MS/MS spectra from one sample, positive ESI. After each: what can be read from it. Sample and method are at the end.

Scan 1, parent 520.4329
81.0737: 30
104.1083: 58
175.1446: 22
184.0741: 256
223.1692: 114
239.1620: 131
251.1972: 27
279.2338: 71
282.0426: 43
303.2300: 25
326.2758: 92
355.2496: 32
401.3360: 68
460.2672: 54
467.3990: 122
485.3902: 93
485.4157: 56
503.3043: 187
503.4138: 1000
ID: Low-mass fragments fit 104.1083 C5H14NO+. Tentative formulas, best first: C32H58NO4+, score 0.30. RT = 3.0 min

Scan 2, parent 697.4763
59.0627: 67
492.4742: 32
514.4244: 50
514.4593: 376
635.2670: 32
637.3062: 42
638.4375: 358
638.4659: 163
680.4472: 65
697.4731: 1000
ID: Tentative formulas, best first: C36H65N4O9+, score 0.15. RT = 5.1 min

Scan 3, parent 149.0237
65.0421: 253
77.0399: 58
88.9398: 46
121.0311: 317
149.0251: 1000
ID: Ion formula probably C8H5O3+. RT = 3.2 min

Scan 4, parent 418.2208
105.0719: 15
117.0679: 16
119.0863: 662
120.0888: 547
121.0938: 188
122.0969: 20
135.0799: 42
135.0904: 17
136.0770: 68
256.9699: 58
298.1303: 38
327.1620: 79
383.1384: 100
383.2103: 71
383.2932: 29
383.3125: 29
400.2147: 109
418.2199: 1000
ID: Low-mass fragments fit 136.0770 C8H10NO+, 119.0863 C9H11+. RT = 0.6 min

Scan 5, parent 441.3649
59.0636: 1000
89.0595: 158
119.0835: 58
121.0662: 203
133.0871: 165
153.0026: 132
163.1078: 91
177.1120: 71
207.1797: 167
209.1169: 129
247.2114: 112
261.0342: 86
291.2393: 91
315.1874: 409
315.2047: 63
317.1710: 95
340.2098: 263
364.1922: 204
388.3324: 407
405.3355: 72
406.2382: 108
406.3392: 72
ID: Low-mass fragments fit 163.1078 C6H15N2O3+, 133.0871 C6H13O3+, 121.0662 C8H9O+, 89.0595 C4H9O2+. Often a marker: 133.0871 (polyethylene glycol unit), 89.0595 (polyethylene glycol unit); isomers are possible. RT = 1.5 min

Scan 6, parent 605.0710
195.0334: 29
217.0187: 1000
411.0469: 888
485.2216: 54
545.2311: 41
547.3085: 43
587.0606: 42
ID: Tentative formulas, best first: C21H21N2O19+, score 0.10. RT = 3.3 min

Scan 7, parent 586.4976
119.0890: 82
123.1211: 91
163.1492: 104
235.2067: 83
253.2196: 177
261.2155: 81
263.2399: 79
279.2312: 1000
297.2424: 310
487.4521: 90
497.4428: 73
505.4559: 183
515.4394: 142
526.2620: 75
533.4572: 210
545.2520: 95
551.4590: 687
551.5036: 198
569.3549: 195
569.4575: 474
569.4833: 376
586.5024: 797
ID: Low-mass fragments fit 163.1492 C12H19+. RT = 3.0 min

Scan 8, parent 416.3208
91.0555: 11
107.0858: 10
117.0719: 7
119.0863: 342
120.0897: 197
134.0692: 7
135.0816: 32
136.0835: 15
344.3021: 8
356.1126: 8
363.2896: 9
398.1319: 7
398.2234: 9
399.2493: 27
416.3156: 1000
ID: Low-mass fragments fit 135.0816 C9H11O+, 119.0863 C9H11+. RT = 0.6 min

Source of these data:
Organism: Homo sapiens
Study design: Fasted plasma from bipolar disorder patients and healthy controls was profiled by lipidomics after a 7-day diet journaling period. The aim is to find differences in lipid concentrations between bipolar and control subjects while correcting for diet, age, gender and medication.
Material: fasted plasma
Method: positive mode QTOF
Clinical group: bipolar disorder (type I)
Study: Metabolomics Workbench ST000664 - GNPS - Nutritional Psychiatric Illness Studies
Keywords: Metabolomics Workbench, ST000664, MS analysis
